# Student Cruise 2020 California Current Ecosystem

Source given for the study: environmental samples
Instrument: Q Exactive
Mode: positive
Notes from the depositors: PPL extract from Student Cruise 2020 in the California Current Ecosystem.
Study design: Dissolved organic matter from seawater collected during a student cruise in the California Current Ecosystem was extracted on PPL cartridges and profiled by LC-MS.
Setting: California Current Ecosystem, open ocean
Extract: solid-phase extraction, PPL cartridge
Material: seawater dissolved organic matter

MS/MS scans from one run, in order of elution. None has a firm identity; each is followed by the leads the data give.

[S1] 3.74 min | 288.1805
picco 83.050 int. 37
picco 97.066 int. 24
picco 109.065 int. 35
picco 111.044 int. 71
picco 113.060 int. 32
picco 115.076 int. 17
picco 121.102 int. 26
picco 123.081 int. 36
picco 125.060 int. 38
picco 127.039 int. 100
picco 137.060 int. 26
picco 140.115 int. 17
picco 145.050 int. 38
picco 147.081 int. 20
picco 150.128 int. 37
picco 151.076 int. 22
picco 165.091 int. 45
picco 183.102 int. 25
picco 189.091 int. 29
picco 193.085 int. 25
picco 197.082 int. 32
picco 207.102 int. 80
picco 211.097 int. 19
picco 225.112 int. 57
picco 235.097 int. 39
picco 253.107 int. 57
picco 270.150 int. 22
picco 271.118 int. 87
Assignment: Ion formula probably C14H26NO5+. Estimated probability 0.72.
Peak assignments: 225.112 C12H17O4+ (C2H9NO lost) | 211.097 C11H15O4+ (C3H11NO lost) | 207.102 C12H15O3+ (C2H11NO2 lost) | 183.102 C10H15O3+ | 151.076 C9H11O2+ | 150.128 C10H16N+ | 147.081 C10H11O+ | 145.050 C6H9O4+ | 137.060 C8H9O2+ | 127.039 C6H7O3+ | 125.060 C7H9O2+ | 115.076 C6H11O2+ | 113.060 C6H9O2+ | 111.044 C6H7O2+ | 109.065 C7H9O+ | 97.066 C6H9O+ | 83.050 C5H7O+

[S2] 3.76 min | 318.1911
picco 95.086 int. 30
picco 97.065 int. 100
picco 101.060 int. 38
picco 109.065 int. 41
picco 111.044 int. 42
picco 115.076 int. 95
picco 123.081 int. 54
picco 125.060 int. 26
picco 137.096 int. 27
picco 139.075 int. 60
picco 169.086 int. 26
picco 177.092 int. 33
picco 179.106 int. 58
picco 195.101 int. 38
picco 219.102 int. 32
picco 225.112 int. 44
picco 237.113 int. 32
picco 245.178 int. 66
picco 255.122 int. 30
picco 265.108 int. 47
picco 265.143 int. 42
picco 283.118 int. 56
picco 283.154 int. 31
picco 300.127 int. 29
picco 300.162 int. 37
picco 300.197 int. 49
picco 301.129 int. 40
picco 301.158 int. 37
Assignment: Ion formula probably C15H28NO6+. Estimated probability 0.54.
Peak assignments: 237.113 C13H17O4+ (C2H11NO2 lost) | 225.112 C12H17O4+ (C3H11NO2 lost) | 219.102 C13H15O3+ (C2H13NO3 lost) | 169.086 C9H13O3+ | 139.075 C8H11O2+ | 125.060 C7H9O2+ | 115.076 C6H11O2+ | 111.044 C6H7O2+ | 109.065 C7H9O+ | 101.060 C5H9O2+ | 97.065 C6H9O+ | 95.086 C7H11+

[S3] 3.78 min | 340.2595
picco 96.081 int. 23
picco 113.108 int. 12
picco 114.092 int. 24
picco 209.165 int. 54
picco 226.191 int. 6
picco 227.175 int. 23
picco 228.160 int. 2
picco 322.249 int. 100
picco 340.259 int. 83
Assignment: Composition C18H34N3O3+; not identified further. Likely class: Lactams. Estimated probability 0.99.
Peak assignments: 340.259 precursor | 227.175 C12H23N2O2+ | 226.191 C12H24N3O+ | 209.165 C12H21N2O+ | 114.092 C6H12NO+ | 113.108 C6H13N2+ | 96.081 C6H10N+

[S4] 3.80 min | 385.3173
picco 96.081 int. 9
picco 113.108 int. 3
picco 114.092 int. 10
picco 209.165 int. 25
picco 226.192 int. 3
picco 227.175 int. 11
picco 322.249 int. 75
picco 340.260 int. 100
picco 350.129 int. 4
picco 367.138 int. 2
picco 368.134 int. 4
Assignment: Precursor loses C2H7N to 340.260. By mass alone: 114.092 C6H12NO+, 96.081 C6H10N+. No confident formula. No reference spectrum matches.

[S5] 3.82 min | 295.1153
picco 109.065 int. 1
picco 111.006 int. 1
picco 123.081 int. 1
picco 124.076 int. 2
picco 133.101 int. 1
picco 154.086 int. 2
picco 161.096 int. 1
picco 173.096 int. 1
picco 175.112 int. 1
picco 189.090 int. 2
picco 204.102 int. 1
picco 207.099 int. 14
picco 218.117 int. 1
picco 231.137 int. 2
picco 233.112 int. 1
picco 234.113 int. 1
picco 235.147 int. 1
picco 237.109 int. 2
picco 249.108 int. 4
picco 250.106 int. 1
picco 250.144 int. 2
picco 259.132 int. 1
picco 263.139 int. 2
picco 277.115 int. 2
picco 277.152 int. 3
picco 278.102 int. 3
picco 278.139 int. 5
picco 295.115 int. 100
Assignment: Likely formula C13H20O6 ([M+Na]+, ion C13H20NaO6+).

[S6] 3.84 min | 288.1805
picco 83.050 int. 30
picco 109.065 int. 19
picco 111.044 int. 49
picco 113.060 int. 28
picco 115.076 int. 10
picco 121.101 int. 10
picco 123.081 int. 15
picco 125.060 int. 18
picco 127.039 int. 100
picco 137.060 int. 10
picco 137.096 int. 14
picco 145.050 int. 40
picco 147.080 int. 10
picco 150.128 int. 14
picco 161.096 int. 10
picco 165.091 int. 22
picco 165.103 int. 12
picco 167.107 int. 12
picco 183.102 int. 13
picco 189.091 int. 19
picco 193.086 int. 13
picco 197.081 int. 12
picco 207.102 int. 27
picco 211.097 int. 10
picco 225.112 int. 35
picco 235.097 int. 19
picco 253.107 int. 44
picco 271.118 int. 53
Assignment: Ion formula probably C14H26NO5+. Estimated probability 0.72.
Peak assignments: 225.112 C12H17O4+ (C2H9NO lost) | 211.097 C11H15O4+ (C3H11NO lost) | 207.102 C12H15O3+ (C2H11NO2 lost) | 193.086 C11H13O3+ (C3H13NO2 lost) | 189.091 C12H13O2+ (C2H13NO3 lost) | 183.102 C10H15O3+ | 167.107 C10H15O2+ | 150.128 C10H16N+ | 145.050 C6H9O4+ | 137.060 C8H9O2+ | 127.039 C6H7O3+ | 125.060 C7H9O2+ | 115.076 C6H11O2+ | 113.060 C6H9O2+ | 111.044 C6H7O2+ | 109.065 C7H9O+ | 83.050 C5H7O+

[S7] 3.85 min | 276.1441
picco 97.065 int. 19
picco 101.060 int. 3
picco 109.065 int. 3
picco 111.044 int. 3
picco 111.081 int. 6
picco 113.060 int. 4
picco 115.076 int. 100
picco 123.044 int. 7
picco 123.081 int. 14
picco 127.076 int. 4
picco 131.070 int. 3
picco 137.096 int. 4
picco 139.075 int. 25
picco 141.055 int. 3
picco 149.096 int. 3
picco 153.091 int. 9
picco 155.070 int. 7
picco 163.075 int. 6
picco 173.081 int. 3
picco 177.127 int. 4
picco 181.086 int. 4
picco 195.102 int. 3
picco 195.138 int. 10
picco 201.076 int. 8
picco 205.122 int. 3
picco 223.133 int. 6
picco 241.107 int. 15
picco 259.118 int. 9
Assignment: Likely formula C12H18O6 ([M+NH4]+, ion C12H22NO6+). Estimated probability 0.87.
Peak assignments: 259.118 C12H19O6+ (NH3 lost) | 241.107 C12H17O5+ (H2O + NH3 lost) | 201.076 C9H13O5+ (C3H9NO lost) | 163.075 C10H11O2+ | 155.070 C8H11O3+ | 153.091 C9H13O2+ | 139.075 C8H11O2+ | 123.044 C7H7O2+ | 115.076 C6H11O2+ | 113.060 C6H9O2+ | 111.081 C7H11O+ | 97.065 C6H9O+

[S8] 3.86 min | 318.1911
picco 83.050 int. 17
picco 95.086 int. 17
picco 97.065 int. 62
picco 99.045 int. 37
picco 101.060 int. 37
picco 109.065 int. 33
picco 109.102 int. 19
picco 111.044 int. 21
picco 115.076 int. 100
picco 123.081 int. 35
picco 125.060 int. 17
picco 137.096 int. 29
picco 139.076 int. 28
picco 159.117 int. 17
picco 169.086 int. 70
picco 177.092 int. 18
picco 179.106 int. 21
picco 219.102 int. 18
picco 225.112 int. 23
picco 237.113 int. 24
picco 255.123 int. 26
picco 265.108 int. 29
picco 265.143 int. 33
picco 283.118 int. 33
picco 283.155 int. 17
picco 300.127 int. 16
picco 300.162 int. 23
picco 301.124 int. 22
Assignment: Likely formula C15H24O6 ([M+NH4]+, ion C15H28NO6+). Estimated probability 0.89.
Peak assignments: 283.155 C15H23O5+ (H2O + NH3 lost) | 237.113 C13H17O4+ (C2H11NO2 lost) | 225.112 C12H17O4+ (C3H11NO2 lost) | 219.102 C13H15O3+ (C2H13NO3 lost) | 169.086 C9H13O3+ | 159.117 C12H15+ | 139.076 C8H11O2+ | 125.060 C7H9O2+ | 115.076 C6H11O2+ | 111.044 C6H7O2+ | 109.102 C8H13+ | 109.065 C7H9O+ | 101.060 C5H9O2+ | 99.045 C5H7O2+ | 97.065 C6H9O+ | 95.086 C7H11+ | 83.050 C5H7O+

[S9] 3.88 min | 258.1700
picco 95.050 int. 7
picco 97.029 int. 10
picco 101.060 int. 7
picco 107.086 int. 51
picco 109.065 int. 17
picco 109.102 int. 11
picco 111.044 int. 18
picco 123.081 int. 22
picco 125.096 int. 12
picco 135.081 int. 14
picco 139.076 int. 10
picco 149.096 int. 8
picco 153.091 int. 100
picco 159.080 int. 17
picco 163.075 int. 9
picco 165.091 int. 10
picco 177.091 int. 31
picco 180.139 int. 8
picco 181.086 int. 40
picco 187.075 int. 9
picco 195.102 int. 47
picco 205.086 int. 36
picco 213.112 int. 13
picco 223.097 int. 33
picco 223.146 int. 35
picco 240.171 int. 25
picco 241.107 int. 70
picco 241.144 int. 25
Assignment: Likely formula C13H20O4 ([M+NH4]+, ion C13H24NO4+). Estimated probability 0.82.
Peak assignments: 241.144 C13H21O4+ (NH3 lost) | 213.112 C11H17O4+ (C2H7N lost) | 195.102 C11H15O3+ (C2H9NO lost) | 181.086 C10H13O3+ (C3H11NO lost) | 180.139 C11H18NO+ (C2H6O3 lost) | 177.091 C11H13O2+ (C2H11NO2 lost) | 165.091 C10H13O2+ (C3H11NO2 lost) | 163.075 C10H11O2+ (C3H13NO2 lost) | 159.080 C11H11O+ (C2H13NO3 lost) | 153.091 C9H13O2+ | 149.096 C10H13O+ | 139.076 C8H11O2+ | 135.081 C9H11O+ | 125.096 C8H13O+ | 111.044 C6H7O2+ | 109.102 C8H13+ | 109.065 C7H9O+ | 107.086 C8H11+ | 101.060 C5H9O2+ | 97.029 C5H5O2+ | 95.050 C6H7O+

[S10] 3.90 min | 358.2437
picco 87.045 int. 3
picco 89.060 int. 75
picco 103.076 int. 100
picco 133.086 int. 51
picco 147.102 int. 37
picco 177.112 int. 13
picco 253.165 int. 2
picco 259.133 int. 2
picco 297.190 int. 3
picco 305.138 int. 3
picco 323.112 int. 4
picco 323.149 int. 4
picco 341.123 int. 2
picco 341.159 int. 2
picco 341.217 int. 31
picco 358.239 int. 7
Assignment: Likely COCCOCCOCCOCCOCCOCCOCCO (C15H32O8, [M+NH4]+). Likely class: Organooxygen compounds. Estimated probability 0.76.
Structure candidates for C15H32O8 [M+NH4]+, most likely first: COCCOCCOCCOCCOCCOCCOCCO, p=0.76 | something else, p=0.24
Peak assignments: 341.217 C15H33O8+ (NH3 lost) | 177.112 C8H17O4+ | 147.102 C7H15O3+ (piece *CCOCCOCCOC) | 133.086 C6H13O3+ | 103.076 C5H11O2+ (piece *CCOCCOC) | 89.060 C4H9O2+

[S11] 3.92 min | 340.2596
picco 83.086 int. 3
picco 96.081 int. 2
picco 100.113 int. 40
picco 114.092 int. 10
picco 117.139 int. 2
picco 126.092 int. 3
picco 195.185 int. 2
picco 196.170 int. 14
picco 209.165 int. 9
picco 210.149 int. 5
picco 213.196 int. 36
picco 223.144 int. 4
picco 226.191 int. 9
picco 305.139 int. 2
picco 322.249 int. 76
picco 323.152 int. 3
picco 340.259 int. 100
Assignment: Likely formula C18H33N3O3 ([M+H]+, ion C18H34N3O3+). Likely class: Lactams. Estimated probability 0.92.
Structure candidates for C18H33N3O3 [M+H]+, most likely first: O=C1CCCCCNC(=O)CCCCC(=O)NCCCCCCN1 (in silico), p=0.17 | O=C1CCCCCNC(=O)CCCCCNC(=O)CCCCCN1, p=0.12 | something else, p=0.71
Peak assignments: 340.259 precursor | 226.191 C12H24N3O+ | 223.144 C12H19N2O2+ | 213.196 C12H25N2O+ | 210.149 C12H20NO2+ | 209.165 C12H21N2O+ | 196.170 C12H22NO+ | 126.092 C7H12NO+ | 114.092 C6H12NO+ | 100.113 C6H14N+

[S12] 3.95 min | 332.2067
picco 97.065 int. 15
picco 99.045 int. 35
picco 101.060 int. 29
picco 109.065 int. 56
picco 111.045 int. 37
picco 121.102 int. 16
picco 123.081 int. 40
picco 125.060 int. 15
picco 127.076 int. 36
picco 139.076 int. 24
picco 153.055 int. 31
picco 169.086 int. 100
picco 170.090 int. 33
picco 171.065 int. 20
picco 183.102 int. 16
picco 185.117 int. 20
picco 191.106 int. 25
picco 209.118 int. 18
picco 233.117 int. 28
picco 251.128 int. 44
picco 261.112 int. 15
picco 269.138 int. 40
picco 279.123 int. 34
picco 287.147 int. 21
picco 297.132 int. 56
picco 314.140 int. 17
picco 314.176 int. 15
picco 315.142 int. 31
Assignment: Ion formula probably C16H30NO6+. Estimated probability 0.55.
Peak assignments: 269.138 C14H21O5+ (C2H9NO lost) | 251.128 C14H19O4+ (C2H11NO2 lost) | 185.117 C10H17O3+ | 183.102 C10H15O3+ | 171.065 C8H11O4+ | 169.086 C9H13O3+ | 153.055 C8H9O3+ | 139.076 C8H11O2+ | 127.076 C7H11O2+ | 125.060 C7H9O2+ | 111.045 C6H7O2+ | 109.065 C7H9O+ | 101.060 C5H9O2+ | 99.045 C5H7O2+ | 97.065 C6H9O+

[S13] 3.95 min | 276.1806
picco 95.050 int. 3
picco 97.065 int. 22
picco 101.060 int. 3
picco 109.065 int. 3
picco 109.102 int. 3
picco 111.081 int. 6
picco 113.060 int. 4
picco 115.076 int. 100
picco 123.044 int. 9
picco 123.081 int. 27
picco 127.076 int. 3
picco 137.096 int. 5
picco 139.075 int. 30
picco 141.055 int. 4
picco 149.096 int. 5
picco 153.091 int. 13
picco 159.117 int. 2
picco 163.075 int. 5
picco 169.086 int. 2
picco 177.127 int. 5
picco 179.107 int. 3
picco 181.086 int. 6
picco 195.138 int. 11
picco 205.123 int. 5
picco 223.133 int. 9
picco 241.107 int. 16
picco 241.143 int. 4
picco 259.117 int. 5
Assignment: Likely formula C13H22O5 ([M+NH4]+, ion C13H26NO5+). Estimated probability 0.84.
Peak assignments: 223.133 C13H19O3+ (2 H2O + NH3 lost) | 205.123 C13H17O2+ (H9NO3 lost) | 195.138 C12H19O2+ (CH7NO3 lost) | 181.086 C10H13O3+ (C3H13NO2 lost) | 177.127 C12H17O+ (CH9NO4 lost) | 163.075 C10H11O2+ | 149.096 C10H13O+ | 139.075 C8H11O2+ | 123.044 C7H7O2+ | 115.076 C6H11O2+ | 111.081 C7H11O+ | 97.065 C6H9O+

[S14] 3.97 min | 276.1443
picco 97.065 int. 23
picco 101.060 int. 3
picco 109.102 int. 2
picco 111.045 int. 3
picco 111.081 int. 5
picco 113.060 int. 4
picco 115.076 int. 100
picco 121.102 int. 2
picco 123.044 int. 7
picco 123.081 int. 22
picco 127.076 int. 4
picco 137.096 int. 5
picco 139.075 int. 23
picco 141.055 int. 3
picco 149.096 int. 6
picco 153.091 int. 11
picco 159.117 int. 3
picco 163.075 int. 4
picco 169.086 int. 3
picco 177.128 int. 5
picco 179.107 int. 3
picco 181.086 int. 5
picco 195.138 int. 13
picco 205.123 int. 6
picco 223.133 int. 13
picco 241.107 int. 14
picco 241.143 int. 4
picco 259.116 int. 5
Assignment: Likely formula C12H18O6 ([M+NH4]+, ion C12H22NO6+). Estimated probability 0.87.
Peak assignments: 241.107 C12H17O5+ (H2O + NH3 lost) | 181.086 C10H13O3+ (C2H9NO3 lost) | 153.091 C9H13O2+ | 149.096 C10H13O+ | 139.075 C8H11O2+ | 127.076 C7H11O2+ | 123.044 C7H7O2+ | 115.076 C6H11O2+ | 113.060 C6H9O2+ | 111.081 C7H11O+ | 97.065 C6H9O+

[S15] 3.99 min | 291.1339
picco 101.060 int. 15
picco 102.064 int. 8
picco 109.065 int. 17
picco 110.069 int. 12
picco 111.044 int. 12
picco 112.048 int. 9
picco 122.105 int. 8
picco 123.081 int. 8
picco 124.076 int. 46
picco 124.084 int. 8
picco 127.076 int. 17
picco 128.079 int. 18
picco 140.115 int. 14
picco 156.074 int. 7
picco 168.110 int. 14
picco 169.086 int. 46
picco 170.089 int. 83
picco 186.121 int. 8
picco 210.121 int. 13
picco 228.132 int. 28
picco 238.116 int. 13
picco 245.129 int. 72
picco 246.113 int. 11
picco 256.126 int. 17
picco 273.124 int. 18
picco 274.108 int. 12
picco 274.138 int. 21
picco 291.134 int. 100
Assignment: Composition C15H19N2O4+; not identified further. Estimated probability 0.99.
Peak assignments: 291.134 precursor | 274.108 C15H16NO4+ (NH3 lost) | 273.124 C15H17N2O3+ (H2O lost) | 246.113 C14H16NO3+ (CH3NO lost) | 245.129 C14H17N2O2+ (CH2O2 lost) | 169.086 C9H13O3+ | 127.076 C7H11O2+ | 124.076 C7H10NO+ | 111.044 C6H7O2+ | 109.065 C7H9O+ | 101.060 C5H9O2+
